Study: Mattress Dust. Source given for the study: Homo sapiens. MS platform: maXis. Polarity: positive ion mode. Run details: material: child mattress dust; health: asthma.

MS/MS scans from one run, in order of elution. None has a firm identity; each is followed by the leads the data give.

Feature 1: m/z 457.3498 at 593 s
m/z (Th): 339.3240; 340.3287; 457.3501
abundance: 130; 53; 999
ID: C24H50NaO6+; most likely C24H50O6 as [M+Na]+. No structure assigned. This ion alone may not settle the call.
Annotated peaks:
- 339.3240 C22H43O2+
- 457.3501 C24H50NaO6+ (precursor)

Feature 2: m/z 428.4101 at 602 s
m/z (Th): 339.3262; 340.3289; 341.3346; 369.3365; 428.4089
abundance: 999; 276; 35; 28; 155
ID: C26H54NO3+; most likely C26H54NO3 as [M]+. No structure assigned.
Structure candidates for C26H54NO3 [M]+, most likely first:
- 17% CCCCCCCCCCCCCCCCCCCC(=O)OCC[N+](C)(C)CCO (in silico)
- 83% other
Annotated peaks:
- 339.3262 C22H43O2+ (loss of C4H11NO)
- 428.4089 C26H54NO3+ (precursor)

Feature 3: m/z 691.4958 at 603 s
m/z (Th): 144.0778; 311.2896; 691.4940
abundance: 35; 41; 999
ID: Ion formula probably C35H72NaO11+. This scan alone may not settle the call.

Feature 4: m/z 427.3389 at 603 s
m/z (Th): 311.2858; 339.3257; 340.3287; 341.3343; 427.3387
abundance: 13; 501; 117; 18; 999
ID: [M+Na]+ of C23H48O5; a weak lead is 2-[2-[2-(2-pentadecoxyethoxy)ethoxy]ethoxy]ethanol, CCCCCCCCCCCCCCCOCCOCCOCCOCCO or something close to it. Class: Organooxygen compounds. This ion alone may not settle the call.
Annotated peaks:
- 339.3257 C22H43O2+ (loss of CH5NaO3)
- 427.3387 C23H48NaO5+ (precursor)

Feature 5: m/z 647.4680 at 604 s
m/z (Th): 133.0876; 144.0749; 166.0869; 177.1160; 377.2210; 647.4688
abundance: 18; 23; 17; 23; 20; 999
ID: Ion formula probably C33H68NaO10+. This scan alone may not settle the call.

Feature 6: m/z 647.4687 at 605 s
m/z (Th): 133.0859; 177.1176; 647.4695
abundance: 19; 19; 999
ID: Ion formula probably C33H68NaO10+. This ion alone may not settle the call.

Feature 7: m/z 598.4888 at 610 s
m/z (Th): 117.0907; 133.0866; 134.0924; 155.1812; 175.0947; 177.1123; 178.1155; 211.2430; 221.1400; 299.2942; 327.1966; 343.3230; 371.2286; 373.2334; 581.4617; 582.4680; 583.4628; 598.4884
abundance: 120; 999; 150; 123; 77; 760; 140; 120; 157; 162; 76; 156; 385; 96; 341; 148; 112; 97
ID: [M+NH4]+ of C31H64O9; a weak lead is CCCCCCCCCCCCCCCOCCOCCOCCOCCOCCOCCOCCOCCO or something close to it. Class: Organooxygen compounds.
Structure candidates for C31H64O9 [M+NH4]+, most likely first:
- 41% CCCCCCCCCCCCCCCOCCOCCOCCOCCOCCOCCOCCOCCO
- 59% other
Annotated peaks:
- 117.0907 C6H13O2+
- 155.1812 C11H23+
- 175.0947 C8H15O4+
- 211.2430 C15H31+
- 299.2942 C19H39O2+
- 371.2286 C16H35O9+
- 581.4617 C31H65O9+ (loss of NH3)
- 598.4884 C31H68NO9+ (precursor)

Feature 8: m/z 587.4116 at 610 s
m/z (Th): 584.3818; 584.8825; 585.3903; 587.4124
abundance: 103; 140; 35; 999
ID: The ion is C30H60NaO9+. This ion alone may not settle the call.

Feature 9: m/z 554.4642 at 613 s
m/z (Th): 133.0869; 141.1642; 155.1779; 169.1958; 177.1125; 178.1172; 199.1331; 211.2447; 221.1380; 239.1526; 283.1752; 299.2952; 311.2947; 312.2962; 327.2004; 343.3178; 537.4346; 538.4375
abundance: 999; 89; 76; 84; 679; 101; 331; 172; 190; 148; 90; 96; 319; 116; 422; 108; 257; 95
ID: [M+NH4]+ of C29H60O8; a weak lead is CCCCCCCCCCCCCCCOCCOCCOCCOCCOCCOCCOCCO or something close to it. Class: Organooxygen compounds.
Structure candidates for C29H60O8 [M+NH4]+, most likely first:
- 53% CCCCCCCCCCCCCCCOCCOCCOCCOCCOCCOCCOCCO
- 47% other
Annotated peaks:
- 141.1642 C10H21+
- 155.1779 C11H23+
- 169.1958 C12H25+
- 199.1331 C11H19O3+
- 283.1752 C12H27O7+
- 299.2952 C19H39O2+
- 327.2004 C14H31O8+
- 537.4346 C29H61O8+ (loss of NH3)

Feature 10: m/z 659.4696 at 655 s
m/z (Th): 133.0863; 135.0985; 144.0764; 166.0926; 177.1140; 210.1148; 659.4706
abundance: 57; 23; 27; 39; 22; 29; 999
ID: [M+Na]+ of C34H68O10; a weak lead is CCCCCCCCCCCCCCCCCC(=O)OCCOCCOCCOCCOCCOCCOCCOCCO or something close to it. This scan alone may not settle the call.
Structure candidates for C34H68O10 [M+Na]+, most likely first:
- 63% CCCCCCCCCCCCCCCCCC(=O)OCCOCCOCCOCCOCCOCCOCCOCCO
- 37% other

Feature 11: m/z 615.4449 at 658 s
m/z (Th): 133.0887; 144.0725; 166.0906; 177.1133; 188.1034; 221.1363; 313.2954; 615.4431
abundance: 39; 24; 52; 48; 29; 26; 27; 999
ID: Ion formula probably C32H64NaO9+. This ion alone may not settle the call.

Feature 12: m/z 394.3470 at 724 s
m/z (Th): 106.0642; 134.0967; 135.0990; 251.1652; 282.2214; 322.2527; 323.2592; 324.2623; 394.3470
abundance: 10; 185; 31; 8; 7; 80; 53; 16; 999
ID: Likely DODPA, CC(C)(C)CC(C)(C)c1ccc(Nc2ccc(C(C)(C)CC(C)(C)C)cc2)cc1 (C28H43N, [M+H]+). Class: Benzene and substituted derivatives.
Structure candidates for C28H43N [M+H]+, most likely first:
- 71% DODPA, CC(C)(C)CC(C)(C)c1ccc(Nc2ccc(C(C)(C)CC(C)(C)C)cc2)cc1
- 12% CCCCCC(C)(C)c1ccc(Nc2ccc(C(C)(C)CCCCC)cc2)cc1
- 4% CCC(C)(C)C(C)(C)c1ccc(Nc2ccc(C(C)(C)C(C)(C)CC)cc2)cc1
- 13% other
Annotated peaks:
- 106.0642 C7H8N+
- 134.0967 C9H12N+
- 322.2527 C23H32N+ (*C(C)(C)c1ccc(Nc2ccc(C(C)(C)CC(C)(C)C)cc2)cc1)
- 394.3470 C28H44N+ (precursor)

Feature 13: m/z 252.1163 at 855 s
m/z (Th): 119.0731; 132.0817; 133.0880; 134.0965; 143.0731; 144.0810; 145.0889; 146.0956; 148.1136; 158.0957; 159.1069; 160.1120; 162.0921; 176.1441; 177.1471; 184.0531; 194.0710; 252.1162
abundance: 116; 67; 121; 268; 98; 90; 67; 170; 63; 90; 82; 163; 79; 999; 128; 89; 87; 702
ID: Tentative formulas, best first: C12H18N3OS+ (score 0.27, explains 87%).

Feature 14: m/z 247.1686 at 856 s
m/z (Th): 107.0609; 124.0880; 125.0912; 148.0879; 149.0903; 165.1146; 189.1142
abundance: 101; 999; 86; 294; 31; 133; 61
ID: Ion formula probably C12H19N6+.
Annotated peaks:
- 107.0609 C6H7N2+
- 124.0880 C6H10N3+
- 148.0879 C8H10N3+ (loss of C4H9N3)
- 165.1146 C8H13N4+ (loss of C4H6N2)
- 189.1142 C10H13N4+ (loss of C2H6N2)
